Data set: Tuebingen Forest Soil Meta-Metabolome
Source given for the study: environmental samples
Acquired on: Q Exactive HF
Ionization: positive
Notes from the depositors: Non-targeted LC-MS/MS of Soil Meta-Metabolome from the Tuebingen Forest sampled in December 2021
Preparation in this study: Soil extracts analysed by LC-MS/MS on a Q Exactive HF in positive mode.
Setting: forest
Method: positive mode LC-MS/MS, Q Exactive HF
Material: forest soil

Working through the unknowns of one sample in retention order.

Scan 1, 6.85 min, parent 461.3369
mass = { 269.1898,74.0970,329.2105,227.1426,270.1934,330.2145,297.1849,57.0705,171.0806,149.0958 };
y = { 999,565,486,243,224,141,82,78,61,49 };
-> Ion formula probably C27H45N2O4+. Estimated probability 0.76.
Peak formulas, by exact mass: 269.1898 C19H25O+; 227.1426 C16H19O+; 171.0806 C12H11O+; 149.0958 C10H13O+; 74.0970 C4H12N+; 57.0705 C4H9+

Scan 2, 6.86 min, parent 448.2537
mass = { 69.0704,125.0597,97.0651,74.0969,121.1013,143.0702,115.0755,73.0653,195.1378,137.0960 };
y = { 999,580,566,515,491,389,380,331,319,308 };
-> Ion formula probably C21H38NO9+. Estimated probability 0.78.
Peak formulas, by exact mass: 195.1378 C12H19O2+; 143.0702 C7H11O3+; 137.0960 C9H13O+; 125.0597 C7H9O2+; 115.0755 C6H11O2+; 97.0651 C6H9O+; 73.0653 C4H9O+; 69.0704 C5H9+

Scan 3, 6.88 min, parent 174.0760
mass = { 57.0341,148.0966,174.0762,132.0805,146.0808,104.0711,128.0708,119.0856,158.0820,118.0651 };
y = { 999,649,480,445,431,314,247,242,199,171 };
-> The ion is C7H12NO4+.

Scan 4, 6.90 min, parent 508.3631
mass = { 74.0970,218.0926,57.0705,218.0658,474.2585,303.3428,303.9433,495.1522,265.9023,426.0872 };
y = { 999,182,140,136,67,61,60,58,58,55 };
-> Small ions: 74.0970 C4H12N+. Ranked ion formulas (unconfirmed): C29H50NO6+ (score 0.28, explains 34%).

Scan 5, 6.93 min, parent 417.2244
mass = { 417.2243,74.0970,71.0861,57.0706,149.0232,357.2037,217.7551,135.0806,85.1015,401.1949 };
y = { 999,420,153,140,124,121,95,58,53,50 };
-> Ion formula probably C22H34NaO6+. This ion alone may not settle the call. Estimated probability 0.74.
Peak formulas, by exact mass: 417.2243 precursor; 401.1949 C21H30NaO6+ loss of CH4; 357.2037 C20H30NaO4+ loss of C2H4O2; 149.0232 C8H5O3+; 135.0806 C9H11O+; 85.1015 C6H13+; 71.0861 C5H11+; 57.0706 C4H9+

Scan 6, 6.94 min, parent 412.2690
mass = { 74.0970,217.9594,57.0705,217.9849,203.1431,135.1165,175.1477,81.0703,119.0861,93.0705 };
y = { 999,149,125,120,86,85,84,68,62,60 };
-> Ion formula probably C22H38NO6+. Estimated probability 0.76.
Peak formulas, by exact mass: 203.1431 C14H19O+; 175.1477 C13H19+; 135.1165 C10H15+; 119.0861 C9H11+; 93.0705 C7H9+; 81.0703 C6H9+; 57.0705 C4H9+

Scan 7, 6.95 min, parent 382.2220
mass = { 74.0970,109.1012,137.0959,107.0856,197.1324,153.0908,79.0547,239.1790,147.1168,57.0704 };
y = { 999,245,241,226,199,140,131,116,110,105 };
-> Ion formula probably C20H32NO6+. This ion alone may not settle the call. Estimated probability 0.87.
Peak formulas, by exact mass: 239.1790 C18H23+; 197.1324 C15H17+; 153.0908 C9H13O2+; 147.1168 C11H15+; 137.0959 C9H13O+; 109.1012 C8H13+; 107.0856 C8H11+; 79.0547 C6H7+; 57.0704 C4H9+

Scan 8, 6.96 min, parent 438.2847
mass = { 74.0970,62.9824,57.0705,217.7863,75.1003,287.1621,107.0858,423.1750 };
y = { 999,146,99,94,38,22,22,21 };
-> The ion is C24H40NO6+. This scan alone may not settle the call. Estimated probability 0.97.
Peak formulas, by exact mass: 57.0705 C4H9+
